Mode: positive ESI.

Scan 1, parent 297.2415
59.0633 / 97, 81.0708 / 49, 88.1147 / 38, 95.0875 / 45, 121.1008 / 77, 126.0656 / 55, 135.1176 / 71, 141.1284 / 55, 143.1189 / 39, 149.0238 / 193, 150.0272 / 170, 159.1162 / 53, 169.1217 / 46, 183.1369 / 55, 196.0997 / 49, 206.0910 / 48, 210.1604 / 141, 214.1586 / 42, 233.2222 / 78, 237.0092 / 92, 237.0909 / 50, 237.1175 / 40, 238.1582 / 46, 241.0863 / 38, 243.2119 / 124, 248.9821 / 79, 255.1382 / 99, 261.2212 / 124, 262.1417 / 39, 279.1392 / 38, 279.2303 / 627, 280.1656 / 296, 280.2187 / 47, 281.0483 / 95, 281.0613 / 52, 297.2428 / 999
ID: Composition C18H33O3+; not identified further. RT 243 s.

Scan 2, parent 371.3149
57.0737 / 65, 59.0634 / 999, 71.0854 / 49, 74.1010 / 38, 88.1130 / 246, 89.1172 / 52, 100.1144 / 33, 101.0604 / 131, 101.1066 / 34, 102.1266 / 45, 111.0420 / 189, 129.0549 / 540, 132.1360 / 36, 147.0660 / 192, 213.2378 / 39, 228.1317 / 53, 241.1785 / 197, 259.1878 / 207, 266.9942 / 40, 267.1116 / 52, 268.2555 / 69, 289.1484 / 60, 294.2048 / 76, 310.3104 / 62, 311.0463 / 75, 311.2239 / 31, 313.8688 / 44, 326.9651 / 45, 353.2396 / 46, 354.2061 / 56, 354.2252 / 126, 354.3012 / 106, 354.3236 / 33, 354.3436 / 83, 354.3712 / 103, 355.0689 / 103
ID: Composition C22H43O4+; not identified further. A better scan would help confirm this. RT 251 s.

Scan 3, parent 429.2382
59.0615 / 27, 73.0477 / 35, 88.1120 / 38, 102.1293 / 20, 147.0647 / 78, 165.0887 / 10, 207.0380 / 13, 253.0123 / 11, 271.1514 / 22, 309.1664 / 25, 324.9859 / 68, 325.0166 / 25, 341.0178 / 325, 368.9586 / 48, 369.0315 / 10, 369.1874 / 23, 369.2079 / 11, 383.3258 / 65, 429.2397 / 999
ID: Reads as siloxane background ion. RT 227 s.

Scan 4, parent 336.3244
55.0571 / 18, 67.0563 / 23, 69.0725 / 30, 81.0712 / 40, 83.0864 / 28 C6H11+, 88.1128 / 23 C5H14N+, 95.0864 / 36 C7H11+, 109.1033 / 29, 121.1018 / 19, 123.1166 / 27 C9H15+, 133.0994 / 19, 135.1155 / 23 C10H15+, 149.1301 / 16, 151.0954 / 39, 212.2018 / 20 C13H26NO+, 219.2113 / 18, 240.2343 / 16, 252.2320 / 16, 301.1606 / 32, 301.2864 / 100 C22H37+, 319.0786 / 18, 319.1329 / 15, 319.2979 / 495 C22H39O+, 336.3257 / 999 C22H42NO+ precursor
ID: Ion formula probably C22H42NO+. RT 226 s.

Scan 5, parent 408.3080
81.0197 / 56, 113.1334 / 33, 149.0225 / 999 C8H5O3+, 167.0332 / 175 C8H7O4+, 178.1206 / 37, 206.1514 / 56, 220.1666 / 30, 221.1744 / 380 C11H25O4+, 250.1767 / 408, 261.1458 / 49, 266.1711 / 123, 279.1571 / 103 C16H23O4+, 362.3033 / 126 C23H40NO2+, 391.2844 / 669 C24H39O4+, 408.3074 / 364 C24H42NO4+ precursor
ID: C24H42NO4+; most likely C24H38O4 as [M+NH4]+. No structure assigned. Likely class: Benzene and substituted derivatives. RT 195 s.
Ranked candidates for C24H38O4 [M+NH4]+: Bis(2-ethylhexyl) terephthalate, CCCCC(CC)COC(=O)c1ccc(C(=O)OCC(CC)CCCC)cc1, p=0.30; bis(2-ethylhexyl) benzene-1,3-dicarboxylate, CCCCC(CC)COC(=O)c1cccc(C(=O)OCC(CC)CCCC)c1, p=0.09; dioctyl benzene-1,4-dicarboxylate, CCCCCCCCOC(=O)c1ccc(C(=O)OCCCCCCCC)cc1, p=0.06; bis(6-methylheptyl) benzene-1,3-dicarboxylate, CC(C)CCCCCOC(=O)c1cccc(C(=O)OCCCCCC(C)C)c1, p=0.04; dioctyl benzene-1,3-dicarboxylate, CCCCCCCCOC(=O)c1cccc(C(=O)OCCCCCCCC)c1, p=0.04; other, p=0.47

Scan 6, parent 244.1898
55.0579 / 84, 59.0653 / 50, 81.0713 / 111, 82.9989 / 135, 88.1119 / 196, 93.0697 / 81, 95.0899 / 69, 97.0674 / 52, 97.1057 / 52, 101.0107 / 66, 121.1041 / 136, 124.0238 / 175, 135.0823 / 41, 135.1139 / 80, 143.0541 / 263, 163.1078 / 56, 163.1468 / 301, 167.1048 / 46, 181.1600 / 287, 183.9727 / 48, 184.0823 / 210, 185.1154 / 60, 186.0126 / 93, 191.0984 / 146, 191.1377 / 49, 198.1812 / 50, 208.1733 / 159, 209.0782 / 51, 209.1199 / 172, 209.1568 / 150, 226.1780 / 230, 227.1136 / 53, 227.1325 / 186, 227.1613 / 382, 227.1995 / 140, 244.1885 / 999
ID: Composition C13H26NO3+; not identified further. A better scan would help confirm this. RT 194 s.

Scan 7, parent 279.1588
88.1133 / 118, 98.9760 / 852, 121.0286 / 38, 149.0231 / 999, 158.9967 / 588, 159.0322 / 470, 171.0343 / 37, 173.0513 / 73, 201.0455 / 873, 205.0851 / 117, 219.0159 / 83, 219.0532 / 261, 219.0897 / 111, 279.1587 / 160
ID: Probably not a sample metabolite as such: calcium adduct ion, CaC10H27N2O4+. RT 214 s.

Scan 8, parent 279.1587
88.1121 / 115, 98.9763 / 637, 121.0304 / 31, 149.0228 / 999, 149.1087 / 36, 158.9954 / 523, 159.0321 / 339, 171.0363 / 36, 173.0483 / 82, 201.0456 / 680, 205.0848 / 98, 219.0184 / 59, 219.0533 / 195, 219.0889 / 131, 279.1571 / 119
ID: Ion formula probably C16H23O4+. May be an in-source fragment. RT 246 s.

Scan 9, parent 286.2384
57.0721 / 33, 59.0637 / 63, 71.0863 / 37, 79.0557 / 32, 88.1149 / 63, 93.0709 / 36, 95.0853 / 33, 121.1009 / 50 C9H13+, 133.0980 / 31, 135.0786 / 31, 135.1185 / 38, 141.1305 / 68, 155.1410 / 64, 205.1938 / 58 C15H25+, 215.1803 / 98 C16H23+, 223.2039 / 60 C15H27O+, 233.1890 / 113 C16H25O+, 251.1992 / 741 C16H27O2+, 251.2388 / 36, 269.1682 / 43, 269.2108 / 999 C16H29O3+, 269.2432 / 61, 269.2726 / 33, 286.2375 / 346 C16H32NO3+ precursor
ID: Ion formula probably C16H32NO3+. RT 254 s.

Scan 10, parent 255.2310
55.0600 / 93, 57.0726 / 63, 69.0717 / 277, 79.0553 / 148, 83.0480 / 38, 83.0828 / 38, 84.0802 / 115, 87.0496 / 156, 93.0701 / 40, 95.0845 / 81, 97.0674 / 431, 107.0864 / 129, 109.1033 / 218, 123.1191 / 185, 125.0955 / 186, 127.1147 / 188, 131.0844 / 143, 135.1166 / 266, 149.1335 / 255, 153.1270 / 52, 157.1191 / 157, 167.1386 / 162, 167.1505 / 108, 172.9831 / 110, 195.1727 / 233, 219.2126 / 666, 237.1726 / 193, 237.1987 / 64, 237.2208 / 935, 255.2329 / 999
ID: Losses from the precursor: H2O to 237.2208. RT 246 s.

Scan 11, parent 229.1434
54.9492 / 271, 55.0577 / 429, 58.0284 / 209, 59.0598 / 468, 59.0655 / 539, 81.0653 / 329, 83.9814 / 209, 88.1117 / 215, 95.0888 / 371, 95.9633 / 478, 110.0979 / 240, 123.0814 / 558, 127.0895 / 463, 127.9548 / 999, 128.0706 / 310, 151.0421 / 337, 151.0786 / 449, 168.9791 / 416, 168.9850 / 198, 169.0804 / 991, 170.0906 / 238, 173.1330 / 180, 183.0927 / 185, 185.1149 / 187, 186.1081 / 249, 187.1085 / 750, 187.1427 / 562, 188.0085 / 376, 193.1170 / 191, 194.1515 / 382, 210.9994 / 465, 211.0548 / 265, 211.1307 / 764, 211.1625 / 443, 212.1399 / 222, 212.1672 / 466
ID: Small ions: 123.0814 C8H11O+, 88.1117 C5H14N+, 59.0598 C2H7N2+. RT 254 s.

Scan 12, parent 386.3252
59.0625 / 157, 67.0568 / 173, 69.0726 / 188, 74.0973 / 250 C4H12N+, 79.0627 / 165, 81.0692 / 281 C6H9+, 83.0873 / 146, 88.1129 / 475 C5H14N+, 95.0838 / 353, 97.0641 / 149 C6H9O+, 107.0869 / 142, 123.1170 / 152 C9H15+, 125.0944 / 157, 128.1054 / 127, 131.0849 / 235 C10H11+, 132.1368 / 204 C7H18NO+, 133.0988 / 251, 149.1320 / 195 C11H17+, 151.1493 / 138, 163.1462 / 516, 173.1322 / 561 C13H17+, 175.1457 / 425, 181.1573 / 527 C12H21O+, 191.1419 / 214 C13H19O+, 193.1584 / 293 C13H21O+, 198.1909 / 158, 211.1698 / 209 C13H23O2+, 226.1813 / 206 C13H24NO2+, 227.1605 / 310, 228.1938 / 745 C13H26NO2+, 244.1899 / 999 C13H26NO3+, 327.0761 / 203, 369.1208 / 378, 369.3030 / 128, 369.3383 / 162, 386.3274 / 186 C22H44NO4+ precursor
ID: Composition C22H44NO4+; not identified further. A better scan would help confirm this. RT 195 s.

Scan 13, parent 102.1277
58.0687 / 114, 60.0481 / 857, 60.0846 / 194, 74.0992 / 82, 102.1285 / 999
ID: Ion formula probably C6H16N+. Much of the strong signal is not assigned to this ion. RT 245 s.

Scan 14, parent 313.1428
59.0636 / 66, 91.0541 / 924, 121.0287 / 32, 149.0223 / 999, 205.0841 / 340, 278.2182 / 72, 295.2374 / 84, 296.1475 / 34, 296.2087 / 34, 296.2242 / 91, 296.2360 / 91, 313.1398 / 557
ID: Candidate ion formulas, none certain: C19H21O4+, score 0.81. If right, neutral C19H20O4, [M+H]+. Assuming C19H21O4+: fragment formulas: 205.0841 C12H13O3+, 149.0223 C8H5O3+, 91.0541 C7H7+. RT 246 s.

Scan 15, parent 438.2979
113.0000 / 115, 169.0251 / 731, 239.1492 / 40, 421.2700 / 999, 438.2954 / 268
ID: Losses from the precursor: NH3 to 421.2700. Candidate ion formulas, none certain: C21H45NO6P+, score 0.81. Assuming C21H45NO6P+: peaks explained: 421.2700 C21H42O6P+, 169.0251 C4H10O5P+, 113.0000 CH6O4P+. RT 196 s.

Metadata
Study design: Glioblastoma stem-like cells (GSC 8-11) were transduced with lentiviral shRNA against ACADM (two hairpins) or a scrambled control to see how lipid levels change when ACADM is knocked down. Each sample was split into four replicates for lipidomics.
Run type: standard
Material: standard lipid mix
Title: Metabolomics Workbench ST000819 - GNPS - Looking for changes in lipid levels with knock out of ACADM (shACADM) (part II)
